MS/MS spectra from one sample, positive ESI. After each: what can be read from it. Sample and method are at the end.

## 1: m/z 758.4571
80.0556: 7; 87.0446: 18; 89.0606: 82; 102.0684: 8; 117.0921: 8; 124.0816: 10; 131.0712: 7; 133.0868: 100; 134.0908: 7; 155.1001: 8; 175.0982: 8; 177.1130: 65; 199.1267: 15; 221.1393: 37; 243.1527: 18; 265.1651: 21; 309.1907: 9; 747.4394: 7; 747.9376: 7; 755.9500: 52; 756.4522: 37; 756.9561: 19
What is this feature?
By mass alone: 131.0712 C6H11O3+, 117.0921 C6H13O2+, 89.0606 C4H9O2+, 87.0446 C4H7O2+. Formula: undetermined. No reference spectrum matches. RT = 3.8 min

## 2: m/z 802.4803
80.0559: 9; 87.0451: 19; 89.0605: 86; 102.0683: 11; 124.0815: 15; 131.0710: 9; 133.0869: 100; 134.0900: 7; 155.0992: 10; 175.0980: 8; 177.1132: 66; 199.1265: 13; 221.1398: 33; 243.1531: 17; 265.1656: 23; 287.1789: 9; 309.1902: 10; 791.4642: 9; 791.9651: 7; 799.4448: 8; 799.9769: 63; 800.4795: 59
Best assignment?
By mass alone: 89.0605 C4H9O2+, 87.0451 C4H7O2+. Formula: undetermined. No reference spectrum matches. RT = 3.8 min

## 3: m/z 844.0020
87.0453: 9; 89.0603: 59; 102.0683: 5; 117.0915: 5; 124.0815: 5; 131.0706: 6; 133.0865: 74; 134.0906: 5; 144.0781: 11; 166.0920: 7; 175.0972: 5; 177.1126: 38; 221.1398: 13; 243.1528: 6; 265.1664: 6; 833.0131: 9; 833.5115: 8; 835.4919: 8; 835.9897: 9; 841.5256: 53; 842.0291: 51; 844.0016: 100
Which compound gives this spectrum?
By mass alone: 89.0603 C4H9O2+, 87.0453 C4H7O2+. Formula: undetermined. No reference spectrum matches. RT = 3.9 min

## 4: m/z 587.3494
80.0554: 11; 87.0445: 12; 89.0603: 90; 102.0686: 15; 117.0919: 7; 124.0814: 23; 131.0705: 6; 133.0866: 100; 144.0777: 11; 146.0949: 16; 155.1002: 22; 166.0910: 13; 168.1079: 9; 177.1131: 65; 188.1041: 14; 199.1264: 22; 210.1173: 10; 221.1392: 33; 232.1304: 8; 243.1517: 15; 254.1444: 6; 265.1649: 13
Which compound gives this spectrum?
By mass alone: 117.0919 C6H13O2+, 89.0603 C4H9O2+, 87.0445 C4H7O2+. Formula: undetermined. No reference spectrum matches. RT = 3.9 min

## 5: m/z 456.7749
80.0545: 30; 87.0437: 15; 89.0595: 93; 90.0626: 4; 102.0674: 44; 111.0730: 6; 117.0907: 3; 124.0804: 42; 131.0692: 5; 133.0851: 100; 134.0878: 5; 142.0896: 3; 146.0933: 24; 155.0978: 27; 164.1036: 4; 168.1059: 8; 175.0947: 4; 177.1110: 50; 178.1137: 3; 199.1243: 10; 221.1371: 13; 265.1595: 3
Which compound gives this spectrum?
By mass alone: 89.0595 C4H9O2+, 87.0437 C4H7O2+. Formula: undetermined. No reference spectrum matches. RT = 3.9 min

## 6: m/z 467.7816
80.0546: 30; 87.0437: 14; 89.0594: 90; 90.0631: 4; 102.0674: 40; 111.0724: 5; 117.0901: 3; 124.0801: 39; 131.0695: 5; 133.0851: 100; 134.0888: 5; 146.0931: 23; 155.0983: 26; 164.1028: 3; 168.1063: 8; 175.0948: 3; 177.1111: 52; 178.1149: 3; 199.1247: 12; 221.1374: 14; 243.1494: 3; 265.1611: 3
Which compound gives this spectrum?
By mass alone: 89.0594 C4H9O2+, 87.0437 C4H7O2+. Formula: undetermined. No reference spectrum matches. RT = 3.9 min

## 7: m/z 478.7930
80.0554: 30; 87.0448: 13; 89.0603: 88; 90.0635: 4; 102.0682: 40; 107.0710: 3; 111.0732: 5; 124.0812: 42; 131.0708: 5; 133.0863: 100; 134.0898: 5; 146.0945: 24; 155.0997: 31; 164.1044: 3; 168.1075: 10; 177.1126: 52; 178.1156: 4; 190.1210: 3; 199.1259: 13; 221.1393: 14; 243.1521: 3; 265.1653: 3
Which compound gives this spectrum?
By mass alone: 89.0603 C4H9O2+, 87.0448 C4H7O2+. Formula: undetermined. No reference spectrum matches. RT = 4.0 min

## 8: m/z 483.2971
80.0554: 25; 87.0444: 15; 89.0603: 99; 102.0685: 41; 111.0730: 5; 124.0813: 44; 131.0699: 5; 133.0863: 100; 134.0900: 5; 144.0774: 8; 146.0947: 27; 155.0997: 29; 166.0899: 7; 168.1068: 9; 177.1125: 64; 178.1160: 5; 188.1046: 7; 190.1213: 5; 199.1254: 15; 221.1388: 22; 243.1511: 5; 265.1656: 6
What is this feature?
By mass alone: 89.0603 C4H9O2+, 87.0444 C4H7O2+. Formula: undetermined. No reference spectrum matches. RT = 4.0 min

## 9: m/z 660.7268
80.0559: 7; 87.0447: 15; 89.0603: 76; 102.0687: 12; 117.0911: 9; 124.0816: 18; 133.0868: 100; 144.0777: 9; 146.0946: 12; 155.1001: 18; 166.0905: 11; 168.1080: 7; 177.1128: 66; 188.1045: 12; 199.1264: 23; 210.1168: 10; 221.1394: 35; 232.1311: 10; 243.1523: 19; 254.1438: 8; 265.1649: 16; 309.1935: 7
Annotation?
By mass alone: 89.0603 C4H9O2+, 87.0447 C4H7O2+. Formula: undetermined. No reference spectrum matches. RT = 4.0 min

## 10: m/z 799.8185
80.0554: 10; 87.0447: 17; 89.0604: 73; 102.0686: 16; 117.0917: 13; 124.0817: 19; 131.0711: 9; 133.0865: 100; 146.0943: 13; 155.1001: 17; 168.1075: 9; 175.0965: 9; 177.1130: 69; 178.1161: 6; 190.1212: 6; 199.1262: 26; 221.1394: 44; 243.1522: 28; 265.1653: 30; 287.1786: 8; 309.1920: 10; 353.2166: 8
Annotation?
By mass alone: 131.0711 C6H11O3+, 89.0604 C4H9O2+, 87.0447 C4H7O2+. Formula: undetermined. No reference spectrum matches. RT = 4.1 min

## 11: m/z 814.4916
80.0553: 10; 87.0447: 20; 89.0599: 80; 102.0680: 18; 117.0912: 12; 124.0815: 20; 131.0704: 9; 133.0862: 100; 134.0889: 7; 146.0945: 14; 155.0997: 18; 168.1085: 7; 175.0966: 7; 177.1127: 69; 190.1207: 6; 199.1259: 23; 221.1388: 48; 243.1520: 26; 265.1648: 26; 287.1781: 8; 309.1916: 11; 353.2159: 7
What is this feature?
By mass alone: 89.0599 C4H9O2+, 87.0447 C4H7O2+. Formula: undetermined. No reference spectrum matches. RT = 4.1 min

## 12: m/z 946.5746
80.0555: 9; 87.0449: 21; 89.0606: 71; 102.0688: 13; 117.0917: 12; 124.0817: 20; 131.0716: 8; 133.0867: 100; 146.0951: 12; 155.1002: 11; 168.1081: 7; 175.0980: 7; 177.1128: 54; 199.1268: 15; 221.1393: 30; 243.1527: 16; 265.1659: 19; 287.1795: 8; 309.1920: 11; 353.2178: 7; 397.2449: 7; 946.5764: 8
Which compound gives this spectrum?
By mass alone: 131.0716 C6H11O3+, 89.0606 C4H9O2+, 87.0449 C4H7O2+. Formula: undetermined. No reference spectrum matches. RT = 4.2 min

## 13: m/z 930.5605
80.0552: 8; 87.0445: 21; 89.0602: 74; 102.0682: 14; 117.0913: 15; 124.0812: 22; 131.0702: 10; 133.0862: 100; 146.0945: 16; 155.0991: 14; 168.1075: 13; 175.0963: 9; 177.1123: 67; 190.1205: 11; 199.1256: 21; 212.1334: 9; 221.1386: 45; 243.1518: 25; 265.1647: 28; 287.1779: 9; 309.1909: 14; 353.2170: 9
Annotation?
By mass alone: 89.0602 C4H9O2+, 87.0445 C4H7O2+. Formula: undetermined. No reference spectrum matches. RT = 4.4 min

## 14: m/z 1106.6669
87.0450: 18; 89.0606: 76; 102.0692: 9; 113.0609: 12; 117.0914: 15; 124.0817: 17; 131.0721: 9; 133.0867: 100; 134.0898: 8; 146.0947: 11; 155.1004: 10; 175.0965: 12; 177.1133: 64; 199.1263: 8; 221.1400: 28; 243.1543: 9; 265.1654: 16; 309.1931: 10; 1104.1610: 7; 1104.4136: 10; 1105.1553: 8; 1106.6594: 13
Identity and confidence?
By mass alone: 113.0609 C6H9O2+, 89.0606 C4H9O2+, 87.0450 C4H7O2+. Formula: undetermined. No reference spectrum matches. RT = 4.5 min

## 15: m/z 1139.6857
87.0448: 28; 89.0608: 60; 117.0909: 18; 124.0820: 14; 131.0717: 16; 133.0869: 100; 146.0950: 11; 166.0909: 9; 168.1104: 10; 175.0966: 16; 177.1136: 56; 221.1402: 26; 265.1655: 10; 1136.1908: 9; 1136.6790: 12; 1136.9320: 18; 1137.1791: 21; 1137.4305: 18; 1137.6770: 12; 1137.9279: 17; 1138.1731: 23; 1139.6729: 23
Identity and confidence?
Tentative composition C66H95N2O14+. Another ion of the same compound would help confirm this. Confidence 0.70. RT = 4.5 min.
Peak formulas, by exact mass: 1139.6729: precursor | 265.1655: C12H25O6+ | 175.0966: C8H15O4+ | 131.0717: C6H11O3+ | 117.0909: C6H13O2+ | 87.0448: C4H7O2+

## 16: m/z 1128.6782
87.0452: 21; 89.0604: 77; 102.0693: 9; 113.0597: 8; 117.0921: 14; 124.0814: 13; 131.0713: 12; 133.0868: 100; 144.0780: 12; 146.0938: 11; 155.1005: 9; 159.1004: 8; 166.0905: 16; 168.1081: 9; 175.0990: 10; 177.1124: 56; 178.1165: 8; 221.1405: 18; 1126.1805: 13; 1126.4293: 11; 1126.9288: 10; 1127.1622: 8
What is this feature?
By mass alone: 131.0713 C6H11O3+, 117.0921 C6H13O2+, 89.0604 C4H9O2+, 87.0452 C4H7O2+. Formula: undetermined. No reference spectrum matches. RT = 4.5 min

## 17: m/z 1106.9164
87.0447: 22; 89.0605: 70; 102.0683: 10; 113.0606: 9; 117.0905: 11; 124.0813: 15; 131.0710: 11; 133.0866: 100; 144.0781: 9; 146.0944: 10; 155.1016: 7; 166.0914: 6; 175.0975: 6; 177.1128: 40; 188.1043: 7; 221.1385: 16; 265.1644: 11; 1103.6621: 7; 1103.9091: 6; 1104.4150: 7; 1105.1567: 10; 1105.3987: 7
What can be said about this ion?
By mass alone: 113.0606 C6H9O2+, 89.0605 C4H9O2+, 87.0447 C4H7O2+. Formula: undetermined. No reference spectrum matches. RT = 4.5 min

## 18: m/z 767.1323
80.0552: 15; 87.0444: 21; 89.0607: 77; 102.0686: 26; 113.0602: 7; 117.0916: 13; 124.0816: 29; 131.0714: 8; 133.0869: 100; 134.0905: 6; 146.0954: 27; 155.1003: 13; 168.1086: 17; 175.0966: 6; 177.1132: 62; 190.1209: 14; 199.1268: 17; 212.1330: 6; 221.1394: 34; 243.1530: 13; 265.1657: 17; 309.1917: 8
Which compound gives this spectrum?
By mass alone: 131.0714 C6H11O3+, 89.0607 C4H9O2+, 87.0444 C4H7O2+. Formula: undetermined. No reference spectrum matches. RT = 4.5 min

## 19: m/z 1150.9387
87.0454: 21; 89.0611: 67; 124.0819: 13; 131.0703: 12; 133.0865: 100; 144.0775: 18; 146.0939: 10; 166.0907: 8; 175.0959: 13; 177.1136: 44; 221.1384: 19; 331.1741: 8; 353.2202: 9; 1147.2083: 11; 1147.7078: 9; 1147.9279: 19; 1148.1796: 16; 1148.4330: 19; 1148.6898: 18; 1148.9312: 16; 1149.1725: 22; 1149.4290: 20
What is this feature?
By mass alone: 89.0611 C4H9O2+, 87.0454 C4H7O2+. Formula: undetermined. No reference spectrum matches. RT = 4.5 min

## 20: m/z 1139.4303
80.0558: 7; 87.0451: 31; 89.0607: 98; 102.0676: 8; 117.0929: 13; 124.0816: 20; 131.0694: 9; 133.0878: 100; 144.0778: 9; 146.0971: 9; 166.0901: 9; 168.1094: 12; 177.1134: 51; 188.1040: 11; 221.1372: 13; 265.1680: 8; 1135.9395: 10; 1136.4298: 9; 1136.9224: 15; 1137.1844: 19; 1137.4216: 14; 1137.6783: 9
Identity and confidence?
By mass alone: 146.0971 C10H12N+, 89.0607 C4H9O2+, 87.0451 C4H7O2+. Formula: undetermined. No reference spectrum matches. RT = 4.5 min

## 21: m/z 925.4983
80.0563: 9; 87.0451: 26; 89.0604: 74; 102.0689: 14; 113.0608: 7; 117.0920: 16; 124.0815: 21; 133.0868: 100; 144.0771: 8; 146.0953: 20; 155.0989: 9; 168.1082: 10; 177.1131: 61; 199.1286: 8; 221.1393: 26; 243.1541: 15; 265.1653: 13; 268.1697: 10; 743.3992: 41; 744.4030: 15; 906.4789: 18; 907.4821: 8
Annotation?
By mass alone: 144.0771 C5H10N3O2+, 117.0920 C6H13O2+, 113.0608 C6H9O2+, 89.0604 C4H9O2+, 87.0451 C4H7O2+. Formula: undetermined. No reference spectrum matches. RT = 4.5 min

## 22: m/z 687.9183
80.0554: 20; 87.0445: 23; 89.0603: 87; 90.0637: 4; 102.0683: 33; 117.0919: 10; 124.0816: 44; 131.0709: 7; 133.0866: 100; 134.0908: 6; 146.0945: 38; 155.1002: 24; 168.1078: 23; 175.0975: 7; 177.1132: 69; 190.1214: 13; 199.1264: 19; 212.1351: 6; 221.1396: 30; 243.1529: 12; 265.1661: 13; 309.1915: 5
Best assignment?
By mass alone: 117.0919 C6H13O2+, 89.0603 C4H9O2+, 87.0445 C4H7O2+. Formula: undetermined. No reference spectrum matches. RT = 4.6 min

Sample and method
Sample origin: Homo sapiens
Mass spectrometer: maXis
Study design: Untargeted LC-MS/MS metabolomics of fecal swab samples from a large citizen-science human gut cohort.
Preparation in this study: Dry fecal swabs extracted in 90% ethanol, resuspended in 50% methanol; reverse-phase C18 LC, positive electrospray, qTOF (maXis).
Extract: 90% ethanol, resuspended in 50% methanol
Material: feces
Clinical group: unhealthy (not otherwise specified)
Project: AmericanGut3K dataset
